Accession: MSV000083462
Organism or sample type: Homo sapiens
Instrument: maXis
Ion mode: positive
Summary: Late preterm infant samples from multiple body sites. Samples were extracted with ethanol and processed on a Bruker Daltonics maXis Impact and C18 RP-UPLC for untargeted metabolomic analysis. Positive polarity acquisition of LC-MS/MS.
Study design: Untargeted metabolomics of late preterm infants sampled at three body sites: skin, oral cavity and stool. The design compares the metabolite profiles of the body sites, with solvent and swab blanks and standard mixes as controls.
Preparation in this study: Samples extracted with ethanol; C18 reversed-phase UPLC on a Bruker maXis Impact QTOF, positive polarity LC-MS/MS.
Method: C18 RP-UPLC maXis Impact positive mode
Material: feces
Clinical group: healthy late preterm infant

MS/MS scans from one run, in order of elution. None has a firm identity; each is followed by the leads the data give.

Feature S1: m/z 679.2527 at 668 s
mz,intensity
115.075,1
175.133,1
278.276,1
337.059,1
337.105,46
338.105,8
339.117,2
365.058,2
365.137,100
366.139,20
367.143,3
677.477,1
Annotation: Ranked ion formulas (unconfirmed): C38H40NaO10+ (score 0.08, explains 94%).

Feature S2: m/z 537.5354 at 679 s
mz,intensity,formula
115.965,1,
254.247,2,
281.297,15,C18H37N2+
282.280,100,C18H36NO+
283.283,18,
284.289,3,
299.306,23,C18H39N2O+
300.309,5,
309.813,1,
310.310,1,
318.792,3,
336.803,3,
354.811,2,
363.793,1,
381.800,6,
408.786,2,
415.804,1,
426.798,5,
444.811,1,
453.787,1,
471.797,2,
489.805,2,
537.536,4,C34H69N2O2+ precursor
Annotation: Tentatively N-[2-(hexadecanoylamino)ethyl]hexadecanamide, CCCCCCCCCCCCCCCC(=O)NCCNC(=O)CCCCCCCCCCCCCCC or a related isomer (C34H68N2O2, [M+H]+). Likely class: Fatty Acyls. A better scan would help confirm this. Confidence 0.53.
Candidates for C34H68N2O2 [M+H]+, with the chance of each: 53% N-[2-(hexadecanoylamino)ethyl]hexadecanamide, CCCCCCCCCCCCCCCC(=O)NCCNC(=O)CCCCCCCCCCCCCCC; 47% other

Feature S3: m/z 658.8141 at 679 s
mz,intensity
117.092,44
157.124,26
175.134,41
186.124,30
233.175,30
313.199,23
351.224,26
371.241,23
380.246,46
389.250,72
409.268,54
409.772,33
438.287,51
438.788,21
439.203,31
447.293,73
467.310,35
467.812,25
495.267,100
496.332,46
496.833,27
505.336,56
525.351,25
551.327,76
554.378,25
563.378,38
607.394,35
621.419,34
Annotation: Fragments with one fitting formula: 157.124 C9H17O2+.

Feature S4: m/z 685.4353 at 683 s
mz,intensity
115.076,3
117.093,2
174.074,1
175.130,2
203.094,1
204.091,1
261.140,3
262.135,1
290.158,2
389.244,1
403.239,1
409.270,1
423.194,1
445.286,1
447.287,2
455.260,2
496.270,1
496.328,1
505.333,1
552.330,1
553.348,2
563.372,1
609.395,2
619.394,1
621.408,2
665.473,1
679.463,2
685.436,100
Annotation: The ion is C42H63NaO4P+. Another ion of the same compound would help confirm this.

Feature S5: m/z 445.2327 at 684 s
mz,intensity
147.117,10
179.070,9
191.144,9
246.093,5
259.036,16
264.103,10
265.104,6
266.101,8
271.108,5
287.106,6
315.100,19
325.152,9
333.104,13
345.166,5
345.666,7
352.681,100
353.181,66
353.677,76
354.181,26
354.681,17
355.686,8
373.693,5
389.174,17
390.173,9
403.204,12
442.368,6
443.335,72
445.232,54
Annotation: Ion formula probably C20H39NaO7P+. A better scan would help confirm this. Much of the strong signal is not assigned to this ion.

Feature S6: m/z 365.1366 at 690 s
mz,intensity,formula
105.035,3,C7H5O+
243.100,11,C13H16NaO3+
365.138,100,C20H22NaO5+ precursor
Annotation: Ion formula probably C20H22NaO5+. Confidence 0.63.
Candidates for C20H22O5 [M+Na]+, with the chance of each: 29% Di(propylene glycol) dibenzoate, CC(COCC(C)OC(=O)c1ccccc1)OC(=O)c1ccccc1; 9% 2-(2-benzoyloxypropoxy)propyl benzoate, CC(COC(=O)c1ccccc1)OCC(C)OC(=O)c1ccccc1; 6% 3-(3-benzoyloxypropoxy)propyl benzoate, O=C(OCCCOCCCOC(=O)c1ccccc1)c1ccccc1; 5% [2-(benzoyloxymethyl)-2-(hydroxymethyl)butyl] benzoate, CCC(CO)(COC(=O)c1ccccc1)COC(=O)c1ccccc1; 51% other

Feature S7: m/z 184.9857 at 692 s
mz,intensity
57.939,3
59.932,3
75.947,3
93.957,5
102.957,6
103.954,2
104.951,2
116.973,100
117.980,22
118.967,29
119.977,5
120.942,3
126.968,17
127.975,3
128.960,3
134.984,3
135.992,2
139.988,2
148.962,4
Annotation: Likely inorganic or metal-containing ion. Confidence 0.80.

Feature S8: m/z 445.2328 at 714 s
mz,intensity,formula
179.068,32,C8H12NaO3+
259.035,24,C8H13NaO6P+
287.101,10,C11H21NaO5P+
315.099,22,C12H21NaO6P+
333.108,14,C12H23NaO7P+
343.165,6,C15H29NaO5P+
371.157,5,
389.169,24,C16H31NaO7P+
390.180,6,
443.242,5,
443.335,100,
445.234,53,C20H39NaO7P+ precursor
Annotation: Ion formula probably C20H39NaO7P+. Likely class: Organic phosphonic acids and derivatives. Confidence 0.90.

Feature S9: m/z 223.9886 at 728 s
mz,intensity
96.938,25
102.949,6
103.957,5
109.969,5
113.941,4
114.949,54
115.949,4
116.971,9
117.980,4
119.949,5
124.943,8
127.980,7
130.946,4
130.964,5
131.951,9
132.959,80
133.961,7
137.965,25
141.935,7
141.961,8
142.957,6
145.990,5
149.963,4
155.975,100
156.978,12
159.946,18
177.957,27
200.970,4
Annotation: Likely inorganic or metal-containing ion. Confidence 0.80.

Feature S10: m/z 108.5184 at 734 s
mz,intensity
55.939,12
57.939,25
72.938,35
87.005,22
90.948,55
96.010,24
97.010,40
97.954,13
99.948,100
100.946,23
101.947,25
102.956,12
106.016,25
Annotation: Likely inorganic or metal-containing ion. A better scan would help confirm this. Confidence 0.78.

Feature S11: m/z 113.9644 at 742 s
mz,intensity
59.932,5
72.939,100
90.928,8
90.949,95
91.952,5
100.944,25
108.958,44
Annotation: Likely inorganic or metal-containing ion. Confidence 0.80.

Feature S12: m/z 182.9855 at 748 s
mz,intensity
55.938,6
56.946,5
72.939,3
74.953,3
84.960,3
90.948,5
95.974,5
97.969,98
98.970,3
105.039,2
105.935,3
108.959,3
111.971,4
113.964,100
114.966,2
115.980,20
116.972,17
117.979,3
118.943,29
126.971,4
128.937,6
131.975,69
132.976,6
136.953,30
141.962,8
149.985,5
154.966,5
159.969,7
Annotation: Likely inorganic or metal-containing ion. Confidence 0.80.

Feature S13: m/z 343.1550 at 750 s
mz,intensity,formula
77.039,4,
105.034,100,C7H5O+
106.038,8,
149.060,12,C9H9O2+
150.062,2,
150.985,3,
163.076,81,C10H11O2+
164.077,3,
195.011,2,
212.987,2,
220.988,2,
239.000,2,
283.027,4,
Annotation: [M+H]+ of C20H22O5; best candidate, uncertain: Di(propylene glycol) dibenzoate, CC(COCC(C)OC(=O)c1ccccc1)OC(=O)c1ccccc1. Likely class: Benzene and substituted derivatives. Confidence 0.59.
Candidates for C20H22O5 [M+H]+, with the chance of each: 59% Di(propylene glycol) dibenzoate, CC(COCC(C)OC(=O)c1ccccc1)OC(=O)c1ccccc1; 11% 2-(2-benzoyloxypropoxy)propyl benzoate, CC(COC(=O)c1ccccc1)OCC(C)OC(=O)c1ccccc1; 10% 3-(3-benzoyloxypropoxy)propyl benzoate, O=C(OCCCOCCCOC(=O)c1ccccc1)c1ccccc1; 9% 2-(1-benzoyloxypropan-2-yloxy)propyl benzoate, CC(COC(=O)c1ccccc1)OC(C)COC(=O)c1ccccc1; 11% other

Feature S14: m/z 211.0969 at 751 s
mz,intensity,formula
84.959,2,
95.049,14,C6H7O+
105.034,100,C7H5O+ benzoyl
106.040,5,
149.060,55,C9H9O2+ (piece *CCOC(=O)c1ccccc1)
150.065,5,
178.999,2,
204.945,2,
Annotation: Likely 2-(2-Hydroxyethoxy)ethyl benzoate, O=C(OCCOCCO)c1ccccc1 (C11H14O4, [M+H]+). Likely class: Benzene and substituted derivatives. Confidence 0.75.
Candidates for C11H14O4 [M+H]+, with the chance of each: 75% 2-(2-Hydroxyethoxy)ethyl benzoate, O=C(OCCOCCO)c1ccccc1; 25% other
